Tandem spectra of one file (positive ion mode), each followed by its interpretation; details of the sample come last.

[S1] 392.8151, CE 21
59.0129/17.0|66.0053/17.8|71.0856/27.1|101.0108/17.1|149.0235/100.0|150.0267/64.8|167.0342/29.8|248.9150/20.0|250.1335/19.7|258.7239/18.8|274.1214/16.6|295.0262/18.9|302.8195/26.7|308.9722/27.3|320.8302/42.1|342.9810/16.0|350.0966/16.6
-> No annotation. The spectrum may be mixed. Retention time: 1459 s.

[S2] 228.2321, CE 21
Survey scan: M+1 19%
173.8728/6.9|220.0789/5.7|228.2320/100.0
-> Tentative composition C14H30NO+. This scan alone may not settle the call. Retention time: 1460 s.

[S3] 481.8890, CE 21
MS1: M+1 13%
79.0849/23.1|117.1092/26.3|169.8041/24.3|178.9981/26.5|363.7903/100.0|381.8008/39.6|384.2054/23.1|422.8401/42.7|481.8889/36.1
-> Likely inorganic or metal-containing ion. This scan alone may not settle the call. Estimated probability 0.78. Retention time: 1460 s.

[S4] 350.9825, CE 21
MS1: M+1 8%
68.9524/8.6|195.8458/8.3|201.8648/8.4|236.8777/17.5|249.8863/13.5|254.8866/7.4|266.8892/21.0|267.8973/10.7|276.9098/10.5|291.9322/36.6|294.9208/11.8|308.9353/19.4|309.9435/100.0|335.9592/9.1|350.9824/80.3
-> Likely inorganic or metal-containing ion. Estimated probability 0.80. Retention time: 1461 s.

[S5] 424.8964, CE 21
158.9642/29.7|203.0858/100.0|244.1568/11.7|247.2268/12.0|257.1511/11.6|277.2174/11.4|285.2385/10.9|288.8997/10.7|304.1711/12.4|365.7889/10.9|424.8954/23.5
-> Likely inorganic or metal-containing ion. This scan alone may not settle the call. Estimated probability 0.78. Retention time: 1459 s.

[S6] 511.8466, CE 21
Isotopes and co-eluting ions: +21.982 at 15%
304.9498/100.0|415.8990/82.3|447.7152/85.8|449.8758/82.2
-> Likely inorganic or metal-containing ion. Estimated probability 0.65. Retention time: 1462 s.

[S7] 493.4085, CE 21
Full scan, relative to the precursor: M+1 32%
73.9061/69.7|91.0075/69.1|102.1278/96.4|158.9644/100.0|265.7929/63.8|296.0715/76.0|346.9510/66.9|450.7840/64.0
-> Tentative composition C30H54NO4+. The selected precursor is its M+1 isotope peak. Retention time: 1461 s.

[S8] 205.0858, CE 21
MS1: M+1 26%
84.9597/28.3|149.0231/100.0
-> Composition C12H13O3+; not identified further. This scan alone may not settle the call. Estimated probability 0.95. Retention time: 1460 s.
Candidates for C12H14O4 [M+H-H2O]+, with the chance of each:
Diethyl phthalate, CCOC(=O)c1ccccc1C(=O)OCC: 30%
Monobutyl phthalate, CCCCOC(=O)c1ccccc1C(=O)O: 9%
other: 61%
Peaks:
m/z 149.0231 C8H5O3+

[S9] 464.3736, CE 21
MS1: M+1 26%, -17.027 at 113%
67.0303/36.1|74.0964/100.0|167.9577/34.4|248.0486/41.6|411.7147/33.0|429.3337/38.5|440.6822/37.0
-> Tentative composition C28H50NO4+. Retention time: 1459 s.

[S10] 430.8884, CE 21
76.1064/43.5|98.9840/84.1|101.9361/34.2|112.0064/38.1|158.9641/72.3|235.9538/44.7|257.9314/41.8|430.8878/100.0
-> Likely inorganic or metal-containing ion. Estimated probability 0.65. The spectrum may be mixed. Retention time: 1461 s.

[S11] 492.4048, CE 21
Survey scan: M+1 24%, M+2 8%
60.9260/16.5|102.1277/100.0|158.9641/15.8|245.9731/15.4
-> Tentative composition C30H54NO4+. Estimated probability 0.62. Retention time: 1461 s.
Peaks:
m/z 102.1277 C6H16N+

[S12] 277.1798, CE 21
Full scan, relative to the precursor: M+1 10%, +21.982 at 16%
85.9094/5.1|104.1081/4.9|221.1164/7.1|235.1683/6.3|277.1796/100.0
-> Tentative composition C17H25O3+. Estimated probability 0.89. Retention time: 1460 s.
Peaks:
m/z 277.1796 C17H25O3+ (precursor)
m/z 235.1683 C15H23O2+
m/z 221.1164 C13H17O3+

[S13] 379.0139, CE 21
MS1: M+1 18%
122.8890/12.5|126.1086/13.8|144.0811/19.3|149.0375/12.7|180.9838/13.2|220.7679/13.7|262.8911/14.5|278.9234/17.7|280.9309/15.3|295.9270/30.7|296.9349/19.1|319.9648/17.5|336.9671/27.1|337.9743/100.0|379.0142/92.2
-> Likely inorganic or metal-containing ion. Estimated probability 0.80. Retention time: 1462 s.

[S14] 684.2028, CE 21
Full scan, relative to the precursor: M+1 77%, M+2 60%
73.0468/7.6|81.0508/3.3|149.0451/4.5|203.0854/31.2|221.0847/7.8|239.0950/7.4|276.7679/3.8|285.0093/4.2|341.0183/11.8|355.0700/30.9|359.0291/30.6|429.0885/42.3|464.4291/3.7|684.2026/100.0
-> Likely siloxane background ion. Estimated probability 0.95. Retention time: 1460 s.

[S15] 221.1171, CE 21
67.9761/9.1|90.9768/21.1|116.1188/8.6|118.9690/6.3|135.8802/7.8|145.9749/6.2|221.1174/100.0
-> Tentative composition C13H17O3+. May be an in-source fragment. The spectrum may be mixed. Retention time: 1459 s.

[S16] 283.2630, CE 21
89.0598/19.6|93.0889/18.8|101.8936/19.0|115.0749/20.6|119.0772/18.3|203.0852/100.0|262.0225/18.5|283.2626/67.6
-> No annotation. The spectrum may be mixed. Retention time: 1461 s.

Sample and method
Organism: Homo sapiens; human cytomegalovirus
Mass spectrometer: Thermo Orbitrap Exploris 240
Preparation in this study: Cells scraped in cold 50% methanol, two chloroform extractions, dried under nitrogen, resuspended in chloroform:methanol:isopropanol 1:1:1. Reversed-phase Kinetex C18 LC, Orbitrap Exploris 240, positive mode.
This injection: time: 72 hours post infection; method: positive mode, reversed phase C18; treatment: HCMV infection with vehicle (water); strain: primary human foreskin fibroblasts (HFF); material: cultured primary fibroblast cells
Data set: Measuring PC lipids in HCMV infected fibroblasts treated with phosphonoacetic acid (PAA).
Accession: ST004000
